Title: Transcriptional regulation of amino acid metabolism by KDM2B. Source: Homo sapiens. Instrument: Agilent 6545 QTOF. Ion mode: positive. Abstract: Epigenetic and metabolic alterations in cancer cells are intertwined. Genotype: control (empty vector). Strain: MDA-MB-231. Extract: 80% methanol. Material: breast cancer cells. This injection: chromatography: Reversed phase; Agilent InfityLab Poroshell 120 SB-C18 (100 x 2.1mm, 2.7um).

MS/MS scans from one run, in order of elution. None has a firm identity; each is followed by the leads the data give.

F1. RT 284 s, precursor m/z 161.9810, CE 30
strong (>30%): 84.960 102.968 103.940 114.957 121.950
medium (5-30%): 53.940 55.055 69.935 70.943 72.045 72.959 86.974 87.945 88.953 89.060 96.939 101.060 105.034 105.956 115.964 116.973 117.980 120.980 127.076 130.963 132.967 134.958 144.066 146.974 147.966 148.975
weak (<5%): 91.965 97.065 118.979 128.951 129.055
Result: Reads as inorganic or metal-containing ion. Estimated probability 0.80.

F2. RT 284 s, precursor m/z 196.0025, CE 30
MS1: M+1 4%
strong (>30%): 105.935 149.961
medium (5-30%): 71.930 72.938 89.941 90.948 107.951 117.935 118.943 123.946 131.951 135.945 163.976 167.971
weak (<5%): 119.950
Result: Reads as inorganic or metal-containing ion. Estimated probability 0.80.

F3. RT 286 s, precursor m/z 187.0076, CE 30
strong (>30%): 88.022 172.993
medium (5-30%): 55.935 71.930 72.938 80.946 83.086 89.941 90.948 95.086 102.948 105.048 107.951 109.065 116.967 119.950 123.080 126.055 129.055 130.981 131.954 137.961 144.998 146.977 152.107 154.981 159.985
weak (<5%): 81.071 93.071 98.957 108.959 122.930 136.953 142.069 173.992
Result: No formula scored well. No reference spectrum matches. The spectrum may be mixed.

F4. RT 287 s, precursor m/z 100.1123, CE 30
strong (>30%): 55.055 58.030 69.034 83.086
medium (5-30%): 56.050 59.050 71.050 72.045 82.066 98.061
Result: Neutral losses: NH3 to 83.086, C2H7N to 55.055. Low-mass fragments fit 83.086 C6H11+. No formula scored well. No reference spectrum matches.

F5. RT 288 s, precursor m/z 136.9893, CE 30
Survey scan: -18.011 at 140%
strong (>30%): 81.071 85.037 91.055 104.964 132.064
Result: Reads as iron adduct ion (FeC2H9O3+). A better scan would help confirm this. Estimated probability 0.95.

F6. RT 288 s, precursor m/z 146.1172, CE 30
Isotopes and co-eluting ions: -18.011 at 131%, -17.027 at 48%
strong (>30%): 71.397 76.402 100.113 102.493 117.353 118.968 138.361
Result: Ion formula C7H16NO2+; adduct and structure open. Much of the strong signal is not assigned to this ion.

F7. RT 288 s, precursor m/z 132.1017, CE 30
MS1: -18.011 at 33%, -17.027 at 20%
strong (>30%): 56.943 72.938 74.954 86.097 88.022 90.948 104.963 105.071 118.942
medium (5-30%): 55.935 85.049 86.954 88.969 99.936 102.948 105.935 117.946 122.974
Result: Ion formula C6H14NO2+; adduct and structure open. Much of the strong signal is not assigned to this ion.

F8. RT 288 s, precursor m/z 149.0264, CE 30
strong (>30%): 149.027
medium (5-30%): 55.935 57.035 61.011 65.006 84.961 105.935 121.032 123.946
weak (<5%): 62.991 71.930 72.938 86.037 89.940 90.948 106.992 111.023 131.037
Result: Best ion formula, uncertain: C5H9O3S+. This spectrum alone may not be enough to confirm it.

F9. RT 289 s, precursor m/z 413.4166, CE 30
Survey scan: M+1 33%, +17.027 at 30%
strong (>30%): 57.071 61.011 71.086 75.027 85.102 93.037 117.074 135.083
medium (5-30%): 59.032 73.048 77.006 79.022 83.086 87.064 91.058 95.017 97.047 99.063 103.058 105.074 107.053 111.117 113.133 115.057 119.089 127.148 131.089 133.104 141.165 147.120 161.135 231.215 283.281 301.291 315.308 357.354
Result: Low-mass fragments fit 141.165 C10H21+, 113.133 C8H17+, 111.117 C8H15+, 85.102 C6H13+, 83.086 C6H11+, 71.086 C5H11+. No formula scored well. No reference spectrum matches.

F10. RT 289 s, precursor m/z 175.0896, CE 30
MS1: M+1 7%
strong (>30%): 88.022 [C3H6NS+] 130.033 [C5H8NOS+]
medium (5-30%): 114.957 115.964 117.980 161.009 175.090 [C7H15N2OS+ (precursor)]
Result: Ion C7H15N2OS+, likely [M+H]+ of C7H14N2OS; structure open. Estimated probability 0.89.
Structure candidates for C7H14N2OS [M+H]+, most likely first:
  N,N-dimethylmorpholine-4-carbothioamide, CN(C)C(=S)N1CCOCC1, p=0.37
  none of these, p=0.63

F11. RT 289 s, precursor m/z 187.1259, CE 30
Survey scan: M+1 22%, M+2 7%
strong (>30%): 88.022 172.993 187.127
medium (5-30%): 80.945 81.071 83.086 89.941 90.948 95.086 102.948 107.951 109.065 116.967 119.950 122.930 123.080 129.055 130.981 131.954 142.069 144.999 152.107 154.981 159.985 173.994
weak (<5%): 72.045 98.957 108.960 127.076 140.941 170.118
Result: Ion C9H19N2S+, likely [M+H]+ of C9H18N2S; structure open.

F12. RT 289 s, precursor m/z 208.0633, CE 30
strong (>30%): 130.049 [C5H8NO3+]
medium (5-30%): 84.045 [C4H6NO+] 118.032 [C4H8NOS+] 149.060
weak (<5%): 90.038 [C3H8NS+]
Result: Best ion formula, uncertain: C7H14NO4S+. This spectrum alone may not be enough to confirm it. Estimated probability 0.76.

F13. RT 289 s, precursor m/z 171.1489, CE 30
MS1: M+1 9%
strong (>30%): 89.072 [C3H9N2O+] 171.149 [C9H19N2O+ (precursor)]
medium (5-30%): 72.045 [C3H6NO+]
weak (<5%): 83.086 [C6H11+] 92.050 [C6H6N+] 157.018 158.017
Result: Tentatively 3-Cyclohexyl-1,1-dimethylurea, CN(C)C(=O)NC1CCCCC1 (C9H18N2O, [M+H]+). Estimated probability 0.65.
Structure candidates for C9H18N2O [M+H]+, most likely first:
  3-Cyclohexyl-1,1-dimethylurea, CN(C)C(=O)NC1CCCCC1, p=0.65
  none of these, p=0.35

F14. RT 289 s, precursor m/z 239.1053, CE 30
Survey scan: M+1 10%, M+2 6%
strong (>30%): 89.060 [C4H9O2+] 130.050 [C5H8NO3+] 166.052 194.048 [C6H12NO4S+]
medium (5-30%): 57.071 [C4H9+] 58.066 59.050 [C3H7O+] 70.904 74.025 [C2H4NO2+] 75.027 [C3H7S+] 83.086 [C6H11+] 84.045 [C4H6NO+] 95.086 [C7H11+] 103.040 [C4H7O3+] 105.034 [C7H5O+] 133.087 [C6H13O3+] 133.875 163.075 176.038 [C6H10NO3S+] 224.965
weak (<5%): 50.011 110.932
Result: Ion C8H19N2O4S+, likely [M+NH4]+ of C8H15NO4S; structure open. Class: Carboxylic acids and derivatives. Estimated probability 0.85.

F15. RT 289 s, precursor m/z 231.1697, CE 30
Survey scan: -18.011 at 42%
strong (>30%): 86.097 [C5H12N+]
medium (5-30%): 158.027
weak (<5%): 85.029 [C4H5O2+]
Result: Ion C11H23N2O3+, likely [M+H]+ of C11H22N2O3; structure open. Class: Carboxylic acids and derivatives. A better scan would help confirm this. Estimated probability 0.72.

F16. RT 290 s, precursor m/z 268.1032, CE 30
strong (>30%): 136.062 [C5H6N5+]
medium (5-30%): 57.071 [C4H9+] 69.071 [C5H9+] 71.086 [C5H11+] 81.071 [C6H9+] 83.086 [C6H11+] 95.086 [C7H11+] 109.101 268.106 [C10H14N5O4+ (precursor)]
weak (<5%): 97.102 [C7H13+] 123.117
Result: [M+H]+ of C10H13N5O4; probably Adenosine, Nc1ncnc2c1ncn2C1OC(CO)C(O)C1O or a near isomer. Class: Purine nucleosides. Estimated probability 0.79.
Structure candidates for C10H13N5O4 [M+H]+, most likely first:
  Adenosine, Nc1ncnc2c1ncn2C1OC(CO)C(O)C1O, p=0.40
  none of these, p=0.60
